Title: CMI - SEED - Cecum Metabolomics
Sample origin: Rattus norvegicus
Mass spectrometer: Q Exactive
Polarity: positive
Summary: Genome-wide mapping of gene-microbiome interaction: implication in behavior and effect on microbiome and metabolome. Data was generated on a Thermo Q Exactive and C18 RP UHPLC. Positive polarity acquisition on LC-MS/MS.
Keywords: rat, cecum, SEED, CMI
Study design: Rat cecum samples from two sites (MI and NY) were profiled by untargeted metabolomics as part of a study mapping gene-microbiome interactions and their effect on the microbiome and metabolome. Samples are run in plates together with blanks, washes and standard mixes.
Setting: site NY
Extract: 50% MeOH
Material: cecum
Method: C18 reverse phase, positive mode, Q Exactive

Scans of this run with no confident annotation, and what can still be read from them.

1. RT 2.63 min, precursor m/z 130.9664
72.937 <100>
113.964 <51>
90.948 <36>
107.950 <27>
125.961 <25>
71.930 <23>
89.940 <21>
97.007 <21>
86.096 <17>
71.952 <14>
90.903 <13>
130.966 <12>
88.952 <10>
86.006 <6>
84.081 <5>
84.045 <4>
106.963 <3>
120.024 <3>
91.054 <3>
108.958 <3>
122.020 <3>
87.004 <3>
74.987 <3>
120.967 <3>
Reads as inorganic or metal-containing ion. Estimated probability 0.80.

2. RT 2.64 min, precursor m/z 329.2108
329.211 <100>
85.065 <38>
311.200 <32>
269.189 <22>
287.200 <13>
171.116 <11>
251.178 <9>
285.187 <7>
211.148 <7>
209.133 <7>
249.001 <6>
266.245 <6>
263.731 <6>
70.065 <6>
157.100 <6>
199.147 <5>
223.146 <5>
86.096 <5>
Neutral losses: H2O to 311.200, C2H2O to 287.200. Low-mass fragments fit 171.116 C13H15+, 86.096 C5H12N+, 85.065 C5H9O+, 70.065 C4H8N+. No formula scored well. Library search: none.

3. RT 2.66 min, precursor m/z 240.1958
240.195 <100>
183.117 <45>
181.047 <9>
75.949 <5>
Ion formula probably C14H26NO2+. Another ion of the same compound would help confirm this.

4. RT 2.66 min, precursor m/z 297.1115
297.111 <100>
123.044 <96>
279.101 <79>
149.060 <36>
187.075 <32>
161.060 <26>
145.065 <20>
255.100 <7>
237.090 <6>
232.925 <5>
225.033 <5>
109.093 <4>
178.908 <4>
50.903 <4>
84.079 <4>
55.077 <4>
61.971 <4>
C18H17O4+; most likely C18H16O4 as [M+H]+. No structure assigned. Estimated probability 0.89.
Candidates, with the chance of each: Oc1cc(O)cc(C=CC=CC=Cc2cc(O)cc(O)c2)c1 as [M+H]+ (0.30); 4'-Hydroxyenterolactone, O=C1OCC(Cc2ccc(O)c(O)c2)C1Cc1cccc(O)c1 as [M+H-H2O]+ (0.04); not listed (0.66)
Peak formulas, by exact mass: 297.111 C18H17O4+ (precursor); 279.101 C18H15O3+ loss of H2O; 187.075 C12H11O2+; 161.060 C10H9O2+; 149.060 C9H9O2+; 145.065 C10H9O+; 123.044 C7H7O2+

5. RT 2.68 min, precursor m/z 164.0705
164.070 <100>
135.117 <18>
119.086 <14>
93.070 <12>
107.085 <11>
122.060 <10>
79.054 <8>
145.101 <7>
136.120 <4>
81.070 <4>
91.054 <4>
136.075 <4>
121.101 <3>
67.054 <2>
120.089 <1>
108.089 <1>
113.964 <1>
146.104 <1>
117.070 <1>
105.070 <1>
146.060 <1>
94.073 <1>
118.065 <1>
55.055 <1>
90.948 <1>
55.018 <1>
Ion formula C9H10NO2+; adduct and structure open. A better scan would help confirm this.

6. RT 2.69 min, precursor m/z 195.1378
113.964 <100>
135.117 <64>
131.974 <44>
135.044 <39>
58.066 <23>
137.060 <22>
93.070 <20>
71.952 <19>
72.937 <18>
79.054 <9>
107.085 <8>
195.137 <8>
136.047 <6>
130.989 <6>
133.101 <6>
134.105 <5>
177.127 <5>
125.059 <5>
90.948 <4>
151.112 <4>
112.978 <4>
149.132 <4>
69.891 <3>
C12H19O2+; most likely C12H18O2 as [M+H]+. No structure assigned. Much of the strong signal is not assigned to this ion.

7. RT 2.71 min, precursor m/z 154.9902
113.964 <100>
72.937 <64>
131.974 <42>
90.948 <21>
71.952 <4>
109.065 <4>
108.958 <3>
Reads as inorganic or metal-containing ion. Estimated probability 0.80.

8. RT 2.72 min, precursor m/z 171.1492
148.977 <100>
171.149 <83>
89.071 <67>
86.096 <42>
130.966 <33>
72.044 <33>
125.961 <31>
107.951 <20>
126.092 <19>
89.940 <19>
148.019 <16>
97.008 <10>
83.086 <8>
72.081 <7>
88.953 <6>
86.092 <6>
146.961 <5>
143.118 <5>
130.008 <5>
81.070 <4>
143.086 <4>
Ion formula probably C9H19N2O+.

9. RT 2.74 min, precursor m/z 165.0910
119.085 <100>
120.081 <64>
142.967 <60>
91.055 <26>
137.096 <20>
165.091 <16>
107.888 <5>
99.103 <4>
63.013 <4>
Neutral losses: CO to 137.096, CH2O2 to 119.085. Low-mass fragments fit 137.096 C9H13O+, 120.081 C8H10N+, 119.085 C9H11+, 91.055 C7H7+. No formula scored well. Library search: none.

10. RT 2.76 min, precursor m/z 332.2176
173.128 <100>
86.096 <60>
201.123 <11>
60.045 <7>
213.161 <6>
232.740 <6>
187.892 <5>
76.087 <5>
Tentatively Ser-Ile-Leu, CCC(C)C(NC(=O)C(N)CO)C(=O)NC(CC(C)C)C(=O)O or a related isomer (C15H29N3O5, [M+H]+). Likely class: Carboxylic acids and derivatives. Estimated probability 0.51.
Candidates for C15H29N3O5 [M+H]+, with the chance of each: Ser-Ile-Ile, CCC(C)C(NC(=O)C(NC(=O)C(N)CO)C(C)CC)C(=O)O (0.16); Ser-Ile-Leu, CCC(C)C(NC(=O)C(N)CO)C(=O)NC(CC(C)C)C(=O)O (0.10); Ser-Leu-Leu, CC(C)CC(NC(=O)C(CC(C)C)NC(=O)C(N)CO)C(=O)O (0.04); Ser-Leu-Ile, CCC(C)C(NC(=O)C(CC(C)C)NC(=O)C(N)CO)C(=O)O (0.04); not listed (0.66)
Peak formulas, by exact mass: 201.123 C9H17N2O3+; 173.128 C8H17N2O2+; 86.096 C5H12N+; 60.045 C2H6NO+

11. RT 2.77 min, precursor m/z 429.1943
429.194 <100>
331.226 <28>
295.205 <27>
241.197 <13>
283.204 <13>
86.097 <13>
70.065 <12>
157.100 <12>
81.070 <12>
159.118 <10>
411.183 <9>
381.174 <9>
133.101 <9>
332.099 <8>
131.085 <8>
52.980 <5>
Neutral losses: H2O to 411.183. Low-mass fragments fit 133.101 C10H13+, 86.097 C5H12N+, 81.070 C6H9+, 70.065 C4H8N+. No formula scored well. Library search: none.

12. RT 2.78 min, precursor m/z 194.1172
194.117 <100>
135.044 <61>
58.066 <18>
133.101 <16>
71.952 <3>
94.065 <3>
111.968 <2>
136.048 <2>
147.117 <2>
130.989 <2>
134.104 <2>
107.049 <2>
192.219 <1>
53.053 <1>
Tentatively (4-carboxyphenyl)methyl-trimethylazanium, C[N+](C)(C)Cc1ccc(C(=O)O)cc1 (C11H16NO2, [M]+). Estimated probability 0.56.
Candidates for C11H16NO2 [M]+, with the chance of each: (4-carboxyphenyl)methyl-trimethylazanium, C[N+](C)(C)Cc1ccc(C(=O)O)cc1 (0.56); (3-carboxyphenyl)methyl-trimethylazanium, C[N+](C)(C)Cc1cccc(C(=O)O)c1 (0.06); not listed (0.38)
Peak formulas, by exact mass: 194.117 C11H16NO2+ (precursor); 135.044 C8H7O2+ loss of C3H9N; 133.101 C10H13+ loss of CH3NO2; 94.065 C6H8N+; 58.066 C3H8N+

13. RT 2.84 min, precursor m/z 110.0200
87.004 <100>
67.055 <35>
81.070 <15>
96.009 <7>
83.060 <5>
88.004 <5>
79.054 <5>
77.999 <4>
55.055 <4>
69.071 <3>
Reads as magnesium adduct ion (MgC2H4N3O+). A better scan would help confirm this. Estimated probability 0.90.

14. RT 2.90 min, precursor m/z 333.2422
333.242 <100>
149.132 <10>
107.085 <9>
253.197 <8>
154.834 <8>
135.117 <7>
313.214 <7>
Ion formula probably C21H33O3+. Estimated probability 0.87.
Candidates for C21H32O3 [M+H]+, with the chance of each: CC12CCCC1C1CC(=O)C3CC4(CCC3(C)C1CC2)OCCO4 (0.06); COC1OC(=O)C=C1CCC1(C)C(C)CCC2(C)C(C)=CCCC21 (0.05); not listed (0.89)
Peak formulas, by exact mass: 333.242 C21H33O3+ (precursor); 149.132 C11H17+; 135.117 C10H15+; 107.085 C8H11+

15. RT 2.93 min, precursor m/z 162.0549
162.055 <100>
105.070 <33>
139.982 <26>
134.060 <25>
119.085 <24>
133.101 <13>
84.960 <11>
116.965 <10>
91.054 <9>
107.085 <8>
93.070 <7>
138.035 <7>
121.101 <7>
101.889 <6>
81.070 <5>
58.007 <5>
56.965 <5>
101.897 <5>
Ion formula probably C9H8NO2+. A better scan would help confirm this.
